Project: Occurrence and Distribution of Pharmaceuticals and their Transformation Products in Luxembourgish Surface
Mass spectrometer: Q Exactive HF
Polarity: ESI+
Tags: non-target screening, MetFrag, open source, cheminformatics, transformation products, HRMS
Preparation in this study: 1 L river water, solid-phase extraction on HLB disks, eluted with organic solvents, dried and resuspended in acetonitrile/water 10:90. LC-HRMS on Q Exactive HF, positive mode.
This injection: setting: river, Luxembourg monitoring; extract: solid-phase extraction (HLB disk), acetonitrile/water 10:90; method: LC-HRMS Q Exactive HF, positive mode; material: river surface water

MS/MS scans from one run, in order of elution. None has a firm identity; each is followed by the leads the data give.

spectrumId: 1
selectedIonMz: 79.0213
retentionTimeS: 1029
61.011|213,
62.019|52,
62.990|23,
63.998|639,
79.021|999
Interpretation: Dimethyl sulfoxide, C[S+](C)[O-]; C2H6OS, [M+H]+. No standard was run. Estimated probability 0.90.
Possible structures for C2H6OS [M+H]+ (probability): Dimethyl sulfoxide, C[S+](C)[O-], p=90% | other, p=10%
Assigned peaks: 79.021 C2H7OS+ (precursor) | 61.011 C2H5S+ (loss of H2O)

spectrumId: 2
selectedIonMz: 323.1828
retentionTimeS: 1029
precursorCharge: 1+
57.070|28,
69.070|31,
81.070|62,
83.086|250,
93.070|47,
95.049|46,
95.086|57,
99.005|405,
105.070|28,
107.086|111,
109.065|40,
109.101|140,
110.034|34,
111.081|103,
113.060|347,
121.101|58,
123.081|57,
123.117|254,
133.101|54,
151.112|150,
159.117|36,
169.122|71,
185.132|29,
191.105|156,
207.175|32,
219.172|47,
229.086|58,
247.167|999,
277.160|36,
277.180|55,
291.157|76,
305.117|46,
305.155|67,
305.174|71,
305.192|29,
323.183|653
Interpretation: Tentative composition C16H28NaO5+. Estimated probability 0.56.
Assigned peaks: 323.183 C16H28NaO5+ (precursor) | 305.174 C16H26NaO4+ (loss of H2O) | 291.157 C15H24NaO4+ (loss of CH4O) | 247.167 C14H24NaO2+ (loss of C2H4O3) | 219.172 C13H24NaO+ (loss of C3H4O4) | 191.105 C10H16NaO2+ (loss of C6H12O3) | 169.122 C10H17O2+ (loss of C6H11NaO3) | 151.112 C10H15O+ (loss of C6H13NaO4) | 133.101 C10H13+ (loss of C6H15NaO5) | 123.117 C9H15+ | 123.081 C8H11O+ | 121.101 C9H13+ | 113.060 C6H9O2+ | 111.081 C7H11O+ | 109.101 C8H13+ | 109.065 C7H9O+ | 107.086 C8H11+ | 99.005 C2H4NaO3+ | 95.086 C7H11+ | 95.049 C6H7O+ | 93.070 C7H9+ | 83.086 C6H11+ | 81.070 C6H9+

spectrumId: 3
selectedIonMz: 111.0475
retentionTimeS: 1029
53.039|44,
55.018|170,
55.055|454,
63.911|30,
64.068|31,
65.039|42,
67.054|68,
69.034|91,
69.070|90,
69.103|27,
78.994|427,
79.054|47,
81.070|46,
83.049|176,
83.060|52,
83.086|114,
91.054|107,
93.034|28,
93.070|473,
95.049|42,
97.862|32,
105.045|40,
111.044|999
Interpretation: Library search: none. Formula: undetermined.

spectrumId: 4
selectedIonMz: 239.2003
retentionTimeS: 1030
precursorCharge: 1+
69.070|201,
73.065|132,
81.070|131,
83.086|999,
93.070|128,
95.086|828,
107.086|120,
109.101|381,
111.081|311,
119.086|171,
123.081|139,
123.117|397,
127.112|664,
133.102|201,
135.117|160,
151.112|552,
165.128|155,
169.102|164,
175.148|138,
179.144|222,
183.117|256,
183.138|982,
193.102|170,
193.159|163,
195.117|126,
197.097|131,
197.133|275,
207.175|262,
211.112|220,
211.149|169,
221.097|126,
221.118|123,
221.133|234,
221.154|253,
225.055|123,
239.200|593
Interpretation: Tentative composition C15H27O2+. Estimated probability 0.81.
Assigned peaks: 239.200 C15H27O2+ (precursor) | 207.175 C14H23O+ (loss of CH4O) | 193.159 C13H21O+ (loss of C2H6O) | 183.138 C11H19O2+ (loss of C4H8) | 179.144 C12H19O+ (loss of C3H8O) | 175.148 C13H19+ (loss of C2H8O2) | 165.128 C11H17O+ (loss of C4H10O) | 151.112 C10H15O+ (loss of C5H12O) | 135.117 C10H15+ (loss of C5H12O2) | 127.112 C8H15O+ (loss of C7H12O) | 123.117 C9H15+ (loss of C6H12O2) | 123.081 C8H11O+ (loss of C7H16O) | 119.086 C9H11+ (loss of C6H16O2) | 111.081 C7H11O+ (loss of C8H16O) | 109.101 C8H13+ (loss of C7H14O2) | 107.086 C8H11+ (loss of C7H16O2) | 95.086 C7H11+ (loss of C8H16O2) | 93.070 C7H9+ (loss of C8H18O2) | 83.086 C6H11+ (loss of C9H16O2) | 81.070 C6H9+ (loss of C9H18O2) | 73.065 C4H9O+ (loss of C11H18O) | 69.070 C5H9+ (loss of C10H18O2)

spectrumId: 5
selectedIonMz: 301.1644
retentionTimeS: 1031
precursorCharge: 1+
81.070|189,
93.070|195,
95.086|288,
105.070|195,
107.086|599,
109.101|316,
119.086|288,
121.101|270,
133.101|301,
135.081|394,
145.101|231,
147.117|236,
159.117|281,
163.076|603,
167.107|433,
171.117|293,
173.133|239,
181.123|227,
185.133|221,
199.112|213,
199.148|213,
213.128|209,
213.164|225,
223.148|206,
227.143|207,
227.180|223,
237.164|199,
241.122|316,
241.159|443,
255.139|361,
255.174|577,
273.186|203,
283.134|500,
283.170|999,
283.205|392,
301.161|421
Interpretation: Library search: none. Formula: undetermined. Precursor loses C6H12O6 to 121.101. Fragments with one fitting formula: 171.117 C13H15+, 147.117 C11H15+, 135.081 C9H11O+, 133.101 C10H13+, 121.101 C9H13+, 119.086 C9H11+, 109.101 C8H13+, 107.086 C8H11+, 105.070 C8H9+, 95.086 C7H11+, 93.070 C7H9+, 81.070 C6H9+.

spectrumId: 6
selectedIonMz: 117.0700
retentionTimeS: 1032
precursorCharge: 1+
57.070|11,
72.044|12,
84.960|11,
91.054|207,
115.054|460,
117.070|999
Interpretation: Composition C9H9+; not identified further.

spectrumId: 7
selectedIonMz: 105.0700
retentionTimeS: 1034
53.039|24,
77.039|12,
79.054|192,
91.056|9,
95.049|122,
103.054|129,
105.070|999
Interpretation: Composition C8H9+; not identified further.

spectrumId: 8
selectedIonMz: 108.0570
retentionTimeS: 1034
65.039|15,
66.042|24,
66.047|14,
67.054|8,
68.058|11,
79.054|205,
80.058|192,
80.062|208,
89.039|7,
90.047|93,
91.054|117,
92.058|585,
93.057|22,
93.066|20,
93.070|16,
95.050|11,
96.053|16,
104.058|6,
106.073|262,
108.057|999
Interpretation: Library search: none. Formula: undetermined. Precursor loses H2O to 90.047, CO to 80.062. Fragments with one fitting formula: 91.054 C7H7+, 79.054 C6H7+. Commonly read as 91.054 (benzyl or tropylium), though other structures fit.

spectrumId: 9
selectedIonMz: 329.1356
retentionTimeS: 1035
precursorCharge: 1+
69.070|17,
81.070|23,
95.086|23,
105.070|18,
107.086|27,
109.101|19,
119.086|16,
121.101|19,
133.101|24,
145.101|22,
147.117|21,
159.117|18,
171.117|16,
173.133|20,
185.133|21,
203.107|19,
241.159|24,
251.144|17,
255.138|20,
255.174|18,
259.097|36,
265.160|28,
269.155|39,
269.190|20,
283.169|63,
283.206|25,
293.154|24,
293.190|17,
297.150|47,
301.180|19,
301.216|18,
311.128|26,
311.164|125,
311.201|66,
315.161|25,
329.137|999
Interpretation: Tentative composition C17H22NaO5+. This ion alone may not settle the call.

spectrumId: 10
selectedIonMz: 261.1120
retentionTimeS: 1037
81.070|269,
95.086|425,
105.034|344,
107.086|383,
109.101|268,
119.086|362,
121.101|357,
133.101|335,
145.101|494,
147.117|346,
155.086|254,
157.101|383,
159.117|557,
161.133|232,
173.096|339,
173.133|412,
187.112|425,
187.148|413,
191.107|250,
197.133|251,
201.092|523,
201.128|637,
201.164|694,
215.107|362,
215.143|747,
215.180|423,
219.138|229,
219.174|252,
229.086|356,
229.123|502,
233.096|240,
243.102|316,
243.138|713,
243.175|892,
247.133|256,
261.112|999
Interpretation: Tentative composition C15H17O4+. Estimated probability 0.63.
Assigned peaks: 261.112 C15H17O4+ (precursor) | 243.102 C15H15O3+ (loss of H2O) | 229.086 C14H13O3+ (loss of CH4O) | 215.107 C14H15O2+ (loss of CH2O2) | 201.092 C13H13O2+ (loss of C2H4O2) | 191.107 C12H15O2+ (loss of C3H2O2) | 187.112 C13H15O+ (loss of C2H2O3) | 173.133 C13H17+ (loss of C2O4) | 173.096 C12H13O+ (loss of C3H4O3) | 161.133 C12H17+ (loss of C3O4) | 159.117 C12H15+ (loss of C3H2O4) | 157.101 C12H13+ (loss of C3H4O4) | 155.086 C12H11+ (loss of C3H6O4) | 147.117 C11H15+ (loss of C4H2O4) | 145.101 C11H13+ (loss of C4H4O4) | 133.101 C10H13+ (loss of C5H4O4) | 121.101 C9H13+ (loss of C6H4O4) | 119.086 C9H11+ (loss of C6H6O4) | 109.101 C8H13+ (loss of C7H4O4) | 107.086 C8H11+ (loss of C7H6O4) | 105.034 C7H5O+ (loss of C8H12O3) | 95.086 C7H11+ (loss of C8H6O4) | 81.070 C6H9+ (loss of C9H8O4)

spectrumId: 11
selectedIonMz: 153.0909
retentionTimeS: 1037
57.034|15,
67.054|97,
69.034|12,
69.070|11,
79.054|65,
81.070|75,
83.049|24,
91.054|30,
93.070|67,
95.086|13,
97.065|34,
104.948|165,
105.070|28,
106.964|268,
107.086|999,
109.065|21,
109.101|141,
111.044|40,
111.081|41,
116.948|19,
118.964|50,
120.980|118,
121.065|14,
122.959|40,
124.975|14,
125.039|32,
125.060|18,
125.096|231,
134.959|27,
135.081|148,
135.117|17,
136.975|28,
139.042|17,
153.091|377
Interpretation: Composition C9H13O2+; not identified further. A better scan would help confirm this. Estimated probability 0.95.
Assigned peaks: 153.091 C9H13O2+ (precursor) | 135.081 C9H11O+ (loss of H2O) | 125.096 C8H13O+ (loss of CO) | 111.081 C7H11O+ (loss of C2H2O) | 109.101 C8H13+ (loss of CO2) | 107.086 C8H11+ (loss of CH2O2) | 93.070 C7H9+ (loss of C2H4O2) | 81.070 C6H9+ (loss of C3H4O2) | 79.054 C6H7+ (loss of C3H6O2) | 67.054 C5H7+ (loss of C4H6O2)

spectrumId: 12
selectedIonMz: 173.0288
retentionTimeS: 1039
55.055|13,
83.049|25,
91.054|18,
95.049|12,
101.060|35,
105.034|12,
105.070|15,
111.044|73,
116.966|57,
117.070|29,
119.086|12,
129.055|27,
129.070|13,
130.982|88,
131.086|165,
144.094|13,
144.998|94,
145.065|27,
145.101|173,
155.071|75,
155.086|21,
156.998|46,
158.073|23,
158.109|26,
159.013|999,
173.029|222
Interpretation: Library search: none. Formula: undetermined. Fragments with one fitting formula: 111.044 C6H7O2+.

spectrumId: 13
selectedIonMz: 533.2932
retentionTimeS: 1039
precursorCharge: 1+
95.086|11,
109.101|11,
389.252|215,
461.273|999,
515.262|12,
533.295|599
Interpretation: Tentative composition C24H46NaO11+. Estimated probability 0.67.
Assigned peaks: 533.295 C24H46NaO11+ (precursor) | 461.273 C21H42NaO9+ (loss of C3H4O2) | 389.252 C18H38NaO7+ (loss of C6H8O4)

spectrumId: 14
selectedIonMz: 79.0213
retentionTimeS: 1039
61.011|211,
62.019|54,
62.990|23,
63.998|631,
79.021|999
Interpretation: Dimethyl sulfoxide, C[S+](C)[O-]; C2H6OS, [M+H]+. No standard was run. Estimated probability 0.90.
Possible structures for C2H6OS [M+H]+ (probability): Dimethyl sulfoxide, C[S+](C)[O-], p=90% | other, p=10%
Assigned peaks: 79.021 C2H7OS+ (precursor) | 61.011 C2H5S+ (loss of H2O)

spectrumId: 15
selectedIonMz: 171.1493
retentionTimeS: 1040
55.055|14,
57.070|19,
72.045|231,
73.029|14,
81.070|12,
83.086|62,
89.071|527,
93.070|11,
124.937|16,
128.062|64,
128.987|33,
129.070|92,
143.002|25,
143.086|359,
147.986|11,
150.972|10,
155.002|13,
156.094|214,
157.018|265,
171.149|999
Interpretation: Ion C9H19N2O+, likely [M+H]+ of C9H18N2O; structure open.

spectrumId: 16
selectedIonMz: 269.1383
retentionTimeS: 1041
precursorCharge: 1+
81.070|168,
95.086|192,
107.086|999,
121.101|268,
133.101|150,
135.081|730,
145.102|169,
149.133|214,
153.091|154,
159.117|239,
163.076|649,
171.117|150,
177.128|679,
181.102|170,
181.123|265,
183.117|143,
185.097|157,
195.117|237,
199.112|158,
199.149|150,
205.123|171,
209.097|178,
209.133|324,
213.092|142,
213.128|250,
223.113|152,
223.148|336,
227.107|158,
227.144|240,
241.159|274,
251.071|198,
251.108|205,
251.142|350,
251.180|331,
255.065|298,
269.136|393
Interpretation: Tentative composition C14H21O5+. A better scan would help confirm this. Estimated probability 0.80.
Assigned peaks: 269.136 C14H21O5+ (precursor) | 205.123 C13H17O2+ (loss of CH2O2 + H2O) | 185.097 C13H13O+ (loss of CH8O4) | 181.123 C11H17O2+ (loss of C3H4O3) | 177.128 C12H17O+ (loss of C2H4O4) | 171.117 C13H15+ (loss of CH6O5) | 163.076 C10H11O2+ (loss of C4H10O3) | 159.117 C12H15+ (loss of C2H6O5) | 153.091 C9H13O2+ (loss of C5H8O3) | 149.133 C11H17+ (loss of C3H4O5) | 145.102 C11H13+ (loss of C3H8O5) | 135.081 C9H11O+ (loss of C5H10O4) | 133.101 C10H13+ (loss of C4H8O5) | 121.101 C9H13+ (loss of C5H8O5) | 107.086 C8H11+ (loss of C6H10O5) | 95.086 C7H11+ (loss of C7H10O5) | 81.070 C6H9+ (loss of C8H12O5)
